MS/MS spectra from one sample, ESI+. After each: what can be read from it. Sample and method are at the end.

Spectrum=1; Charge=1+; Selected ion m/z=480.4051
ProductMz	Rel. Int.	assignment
463.3772	0.32
445.3692	0.19	C29H49O3+
413.3409	0.25
207.1743	0.21	C14H23O+
123.1169	0.53	C9H15+
109.1016	0.20	C8H13+
95.0859	0.21	C7H11+
84.0814	1.00	C5H10N+
81.0704	0.31	C6H9+
58.0660	0.49	C3H8N+
-> Tentative composition C29H54NO4+. Elutes at 535 s.

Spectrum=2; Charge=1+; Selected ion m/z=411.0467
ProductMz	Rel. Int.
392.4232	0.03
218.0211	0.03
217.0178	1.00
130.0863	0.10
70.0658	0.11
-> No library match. Ranked ion formulas (unconfirmed): C11H17N4O9P2+, score 0.57. Top candidate: [M+H]+ of C11H16N4O9P2. Assuming C11H17N4O9P2+: assigned ions: 130.0863 C6H12NO2+, 70.0658 C4H8N+. Elutes at 537 s.

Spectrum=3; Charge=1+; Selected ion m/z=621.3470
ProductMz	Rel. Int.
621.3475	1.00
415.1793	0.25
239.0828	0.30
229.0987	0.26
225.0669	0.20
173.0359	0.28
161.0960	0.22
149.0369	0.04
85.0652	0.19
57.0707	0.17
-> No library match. Formula: undetermined. Fragments with one fitting formula: 85.0652 C5H9O+. Elutes at 538 s.

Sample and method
Organism: Homo sapiens
Mass spectrometer: Q-Exactive MS
Study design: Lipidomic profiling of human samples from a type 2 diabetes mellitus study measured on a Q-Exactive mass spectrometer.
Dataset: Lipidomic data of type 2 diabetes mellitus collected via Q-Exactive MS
Tags: metabolomics
